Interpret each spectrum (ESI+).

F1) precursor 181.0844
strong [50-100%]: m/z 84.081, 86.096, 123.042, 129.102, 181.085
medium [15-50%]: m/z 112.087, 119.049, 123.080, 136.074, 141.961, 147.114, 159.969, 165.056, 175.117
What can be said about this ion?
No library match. Formula: undetermined. By mass alone: 112.087 C5H10N3+. Eluted at 0.8 min.

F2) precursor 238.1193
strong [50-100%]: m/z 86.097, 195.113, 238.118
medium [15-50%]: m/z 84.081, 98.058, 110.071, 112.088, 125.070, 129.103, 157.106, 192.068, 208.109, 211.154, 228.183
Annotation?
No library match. Formula: undetermined. Mass differences fit CH2O to 208.109, HNCO to 195.113. By mass alone: 129.103 C6H13N2O+, 86.097 C5H12N+, 84.081 C5H10N+. Eluted at 0.6 min.

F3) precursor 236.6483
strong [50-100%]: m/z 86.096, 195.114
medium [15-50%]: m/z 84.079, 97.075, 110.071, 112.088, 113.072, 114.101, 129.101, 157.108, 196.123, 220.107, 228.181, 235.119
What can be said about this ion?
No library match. Formula: undetermined. Eluted at 0.7 min.

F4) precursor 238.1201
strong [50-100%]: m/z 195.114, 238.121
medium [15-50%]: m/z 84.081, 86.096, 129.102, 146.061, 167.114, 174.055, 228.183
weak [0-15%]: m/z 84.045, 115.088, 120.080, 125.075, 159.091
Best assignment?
Ion formula probably C11H16N3O3+. A better scan would help confirm this. Eluted at 0.7 min.
Peaks: 238.121 precursor; 195.114 C10H15N2O2+ loss of HNCO; 174.055 C10H8NO2+ loss of CH8N2O; 159.091 C10H11N2+ loss of CH5NO3; 146.061 C9H8NO+ loss of C2H8N2O2; 129.102 C6H13N2O+; 120.080 C8H10N+; 115.088 C5H11N2O+; 86.096 C5H12N+; 84.081 C5H10N+; 84.045 C4H6NO+

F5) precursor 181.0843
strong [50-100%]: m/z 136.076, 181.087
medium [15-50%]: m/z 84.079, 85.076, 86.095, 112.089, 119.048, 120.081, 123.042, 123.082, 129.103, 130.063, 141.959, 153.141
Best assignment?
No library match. Formula: undetermined. By mass alone: 136.076 C8H10NO+, 85.076 C4H9N2+. Eluted at 0.8 min.

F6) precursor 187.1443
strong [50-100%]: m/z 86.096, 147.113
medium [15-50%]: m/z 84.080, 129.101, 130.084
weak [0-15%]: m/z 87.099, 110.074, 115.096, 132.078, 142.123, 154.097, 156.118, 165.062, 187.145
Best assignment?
Likely formula C9H18N2O2 ([M+H]+, ion C9H19N2O2+). A better scan would help confirm this. Eluted at 0.6 min.
Peaks: 187.145 precursor; 147.113 C6H15N2O2+ loss of C3H4; 142.123 C8H16NO+ loss of CH3NO; 86.096 C5H12N+; 84.080 C5H10N+

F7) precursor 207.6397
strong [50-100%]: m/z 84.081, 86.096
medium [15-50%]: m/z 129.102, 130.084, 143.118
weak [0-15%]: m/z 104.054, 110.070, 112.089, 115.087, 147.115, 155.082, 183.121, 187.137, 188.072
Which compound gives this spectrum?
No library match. Formula: undetermined. Eluted at 0.8 min.

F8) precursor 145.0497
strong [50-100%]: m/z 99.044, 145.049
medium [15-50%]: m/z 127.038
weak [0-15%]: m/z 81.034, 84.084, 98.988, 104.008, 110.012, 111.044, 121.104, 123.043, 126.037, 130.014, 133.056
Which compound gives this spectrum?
Composition C6H9O4+; not identified further. A better scan would help confirm this. Eluted at 0.6 min.
Peaks: 145.049 precursor; 127.038 C6H7O3+ loss of H2O; 99.044 C5H7O2+ loss of CH2O2; 81.034 C5H5O+ loss of CH2O2 + H2O

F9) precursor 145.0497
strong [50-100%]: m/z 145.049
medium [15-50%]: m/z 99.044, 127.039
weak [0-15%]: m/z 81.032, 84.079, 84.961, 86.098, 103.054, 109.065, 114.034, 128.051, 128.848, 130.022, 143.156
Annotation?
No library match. Formula: undetermined. Mass differences fit H2O to 127.039, CH2O2 to 99.044. By mass alone: 103.054 C8H7+. Eluted at 0.6 min.

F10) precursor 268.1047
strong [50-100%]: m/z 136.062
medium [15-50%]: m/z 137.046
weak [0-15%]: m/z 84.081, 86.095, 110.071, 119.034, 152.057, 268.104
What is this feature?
[M+H]+ of C10H13N5O4, probably Adenosine, Nc1ncnc2c1ncn2C1OC(CO)C(O)C1O. Class: Purine nucleosides. Eluted at 0.6 min.
Possible structures for C10H13N5O4 [M+H]+ (probability): Adenosine, Nc1ncnc2c1ncn2C1OC(CO)C(O)C1O (78%); something else (22%)
Peaks: 268.104 precursor; 152.057 C5H6N5O+; 137.046 C5H5N4O+; 136.062 C5H6N5+ protonated adenine; 84.081 C5H10N+

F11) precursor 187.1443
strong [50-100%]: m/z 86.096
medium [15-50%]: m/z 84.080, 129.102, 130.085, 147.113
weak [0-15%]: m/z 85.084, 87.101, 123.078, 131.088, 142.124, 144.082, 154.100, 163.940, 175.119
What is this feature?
Likely formula C9H18N2O2 ([M+H]+, ion C9H19N2O2+). A better scan would help confirm this. Eluted at 0.6 min.
Peaks: 147.113 C6H15N2O2+ loss of C3H4; 142.124 C8H16NO+ loss of CH3NO; 129.102 C6H13N2O+ loss of C3H6O; 86.096 C5H12N+

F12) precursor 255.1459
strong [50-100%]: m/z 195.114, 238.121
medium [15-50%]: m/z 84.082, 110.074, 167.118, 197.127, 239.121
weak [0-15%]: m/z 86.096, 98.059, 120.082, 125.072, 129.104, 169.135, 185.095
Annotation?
Ion formula probably C11H19N4O3+. Eluted at 0.6 min.
Peaks: 195.114 C10H15N2O2+ loss of CH4N2O; 169.135 C9H17N2O+ loss of C2H2N2O2; 167.118 C9H15N2O+ loss of C2H4N2O2; 125.072 C6H9N2O+; 120.082 C8H10N+; 86.096 C5H12N+; 84.082 C5H10N+

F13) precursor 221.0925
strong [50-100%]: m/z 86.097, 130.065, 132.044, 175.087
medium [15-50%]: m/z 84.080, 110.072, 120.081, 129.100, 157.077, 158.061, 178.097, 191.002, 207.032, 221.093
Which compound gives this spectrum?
Likely formula C11H12N2O3 ([M+H]+, ion C11H13N2O3+). Eluted at 0.8 min.
Possible structures for C11H12N2O3 [M+H]+ (probability): Oxindolylalanine, NC(CC1C(=O)Nc2ccccc21)C(=O)O (43%); something else (57%)
Peaks: 221.093 precursor; 175.087 C10H11N2O+ loss of CH2O2; 158.061 C10H8NO+ loss of CH5NO2; 157.077 C10H9N2+ loss of CH2O2 + H2O; 132.044 C8H6NO+ loss of C3H7NO2; 130.065 C9H8N+ loss of C2H5NO3; 120.081 C8H10N+; 84.080 C5H10N+

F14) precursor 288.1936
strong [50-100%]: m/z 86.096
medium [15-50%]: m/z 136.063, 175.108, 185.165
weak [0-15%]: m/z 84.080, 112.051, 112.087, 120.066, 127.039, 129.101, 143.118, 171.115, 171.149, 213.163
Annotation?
Likely formula C13H25N3O4 ([M+H]+, ion C13H26N3O4+). Eluted at 0.8 min.
Peaks: 185.165 C10H21N2O+; 175.108 C7H15N2O3+; 171.149 C9H19N2O+; 143.118 C7H15N2O+; 136.063 C7H8N2O+•; 127.039 C6H7O3+; 120.066 C4H10NO3+; 112.087 C5H10N3+; 112.051 C4H6N3O+; 86.096 C5H12N+; 84.080 C5H10N+

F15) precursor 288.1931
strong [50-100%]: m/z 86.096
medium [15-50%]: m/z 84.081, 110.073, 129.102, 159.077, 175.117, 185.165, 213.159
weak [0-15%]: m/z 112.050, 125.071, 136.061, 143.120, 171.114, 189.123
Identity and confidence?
Ion formula probably C13H26N3O4+. Eluted at 0.8 min.
Peaks: 213.159 C11H21N2O2+ loss of C2H5NO2; 189.123 C8H17N2O3+ loss of C5H9NO; 185.165 C10H21N2O+; 171.114 C8H15N2O2+; 159.077 C6H11N2O3+; 136.061 C4H10NO4+; 129.102 C6H13N2O+; 125.071 C6H9N2O+; 112.050 C4H6N3O+; 86.096 C5H12N+; 84.081 C5H10N+

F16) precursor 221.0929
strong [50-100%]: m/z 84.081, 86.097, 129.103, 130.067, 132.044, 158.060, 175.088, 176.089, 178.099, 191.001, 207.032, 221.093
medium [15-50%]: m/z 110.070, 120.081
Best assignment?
Likely formula C11H12N2O3 ([M+H]+, ion C11H13N2O3+). Eluted at 0.8 min.

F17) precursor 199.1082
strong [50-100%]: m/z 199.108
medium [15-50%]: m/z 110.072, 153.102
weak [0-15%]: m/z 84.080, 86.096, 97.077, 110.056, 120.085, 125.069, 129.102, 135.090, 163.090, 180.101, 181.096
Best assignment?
Composition C9H15N2O3+; not identified further. A better scan would help confirm this. Eluted at 0.6 min.

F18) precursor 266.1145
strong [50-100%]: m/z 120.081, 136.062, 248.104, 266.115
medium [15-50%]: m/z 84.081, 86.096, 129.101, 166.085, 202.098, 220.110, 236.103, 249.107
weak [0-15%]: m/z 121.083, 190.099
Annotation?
Likely formula C12H15N3O4 ([M+H]+, ion C12H16N3O4+). A better scan would help confirm this. Eluted at 0.7 min.
Peaks: 266.115 precursor; 248.104 C12H14N3O3+ loss of H2O; 236.103 C11H14N3O3+ loss of CH2O; 220.110 C11H14N3O2+ loss of CH2O2; 202.098 C11H12N3O+ loss of CH2O2 + H2O; 136.062 C4H10NO4+; 120.081 C8H10N+; 86.096 C5H12N+; 84.081 C5H10N+

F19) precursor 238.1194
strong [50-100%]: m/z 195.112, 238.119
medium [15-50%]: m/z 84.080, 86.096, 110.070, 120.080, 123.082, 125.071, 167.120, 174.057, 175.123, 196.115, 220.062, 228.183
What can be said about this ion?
Ion formula probably C11H16N3O3+. A better scan would help confirm this. Eluted at 0.7 min.

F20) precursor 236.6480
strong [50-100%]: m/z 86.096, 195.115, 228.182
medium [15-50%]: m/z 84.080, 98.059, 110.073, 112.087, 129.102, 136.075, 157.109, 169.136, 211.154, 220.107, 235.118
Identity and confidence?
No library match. Formula: undetermined. Eluted at 0.7 min.

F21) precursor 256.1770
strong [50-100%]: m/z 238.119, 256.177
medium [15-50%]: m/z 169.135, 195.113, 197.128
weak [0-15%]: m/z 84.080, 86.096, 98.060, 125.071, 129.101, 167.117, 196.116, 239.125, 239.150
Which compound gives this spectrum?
Likely formula C11H21N5O2 ([M+H]+, ion C11H22N5O2+). Eluted at 0.7 min.
Possible structures for C11H21N5O2 [M+H]+ (probability): CC(C)C1NC(=O)C(CCCNC(=N)N)NC1=O (in silico) (17%); something else (83%)
Peaks: 256.177 precursor; 239.150 C11H19N4O2+ loss of NH3; 197.128 C10H17N2O2+ loss of CH5N3; 195.113 C10H15N2O2+ loss of CH7N3; 169.135 C9H17N2O+ loss of C2H5N3O; 167.117 C9H15N2O+ loss of C2H7N3O; 125.071 C6H9N2O+; 98.060 C5H8NO+; 86.096 C5H12N+; 84.080 C5H10N+

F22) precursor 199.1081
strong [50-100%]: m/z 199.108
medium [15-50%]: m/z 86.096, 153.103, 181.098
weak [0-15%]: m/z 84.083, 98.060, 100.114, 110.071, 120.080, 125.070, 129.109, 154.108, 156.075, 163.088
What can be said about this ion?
Likely formula C9H14N2O3 ([M+H]+, ion C9H15N2O3+). Eluted at 0.6 min.
Peaks: 199.108 precursor; 181.098 C9H13N2O2+ loss of H2O; 163.088 C9H11N2O+ loss of 2 H2O; 153.103 C8H13N2O+ loss of CH2O2; 98.060 C5H8NO+; 86.096 C5H12N+

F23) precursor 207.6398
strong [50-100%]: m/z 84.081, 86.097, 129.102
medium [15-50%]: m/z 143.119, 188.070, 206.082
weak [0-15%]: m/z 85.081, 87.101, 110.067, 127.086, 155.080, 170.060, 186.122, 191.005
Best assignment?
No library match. Formula: undetermined. Eluted at 0.8 min.

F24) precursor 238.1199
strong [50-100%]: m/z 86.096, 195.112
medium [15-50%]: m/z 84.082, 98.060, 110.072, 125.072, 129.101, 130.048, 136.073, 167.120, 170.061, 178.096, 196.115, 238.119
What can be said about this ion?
Ion formula probably C11H16N3O3+. A better scan would help confirm this. Eluted at 0.7 min.
Peaks: 238.119 precursor; 195.112 C10H15N2O2+ loss of HNCO; 136.073 C3H10N3O3+; 125.072 C6H9N2O+; 110.072 C5H8N3+; 98.060 C5H8NO+; 86.096 C5H12N+; 84.082 C5H10N+

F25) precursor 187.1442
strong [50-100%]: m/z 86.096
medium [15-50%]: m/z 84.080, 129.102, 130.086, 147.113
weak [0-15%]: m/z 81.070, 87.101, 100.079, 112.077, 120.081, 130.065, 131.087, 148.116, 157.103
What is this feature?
Likely formula C9H18N2O2 ([M+H]+, ion C9H19N2O2+). Eluted at 0.6 min.
Peaks: 147.113 C6H15N2O2+ loss of C3H4; 130.086 C6H12NO2+ loss of C3H7N; 129.102 C6H13N2O+ loss of C3H6O; 120.081 C8H10N+ loss of CH9NO2; 86.096 C5H12N+; 81.070 C6H9+

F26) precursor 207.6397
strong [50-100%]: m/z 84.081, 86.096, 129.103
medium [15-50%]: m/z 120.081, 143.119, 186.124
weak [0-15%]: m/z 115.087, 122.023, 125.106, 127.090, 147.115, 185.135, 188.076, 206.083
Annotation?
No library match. Formula: undetermined. Eluted at 0.8 min.

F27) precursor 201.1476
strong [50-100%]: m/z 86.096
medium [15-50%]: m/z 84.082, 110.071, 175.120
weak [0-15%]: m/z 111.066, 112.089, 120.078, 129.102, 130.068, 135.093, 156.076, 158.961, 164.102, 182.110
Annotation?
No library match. Formula: undetermined. Eluted at 0.8 min.

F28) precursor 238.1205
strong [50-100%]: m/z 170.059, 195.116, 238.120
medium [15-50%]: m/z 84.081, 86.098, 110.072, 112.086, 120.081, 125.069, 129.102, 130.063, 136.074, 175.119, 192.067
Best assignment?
Ion formula probably C11H16N3O3+. A better scan would help confirm this. Eluted at 0.8 min.

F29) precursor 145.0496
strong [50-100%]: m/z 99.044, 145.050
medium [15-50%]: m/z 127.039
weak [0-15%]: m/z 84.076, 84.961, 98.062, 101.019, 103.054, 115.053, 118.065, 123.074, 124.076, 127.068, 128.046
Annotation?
Composition C6H9O4+; not identified further. A better scan would help confirm this. Eluted at 0.6 min.
Peaks: 145.050 precursor; 127.039 C6H7O3+ loss of H2O; 99.044 C5H7O2+ loss of CH2O2

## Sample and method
Organism: Eggerthella lenta
Mass spectrometer: maXis
Preparation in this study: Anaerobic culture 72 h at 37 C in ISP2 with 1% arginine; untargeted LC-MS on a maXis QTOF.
This injection: method: maXis; strain: 1160AFAAUCSF; medium: ISP2 with 1% arginine; setting: anaerobic, 37 C; time: 72 h
Project: UCSF E lenta cultures of 30 isolates
Tags: culture
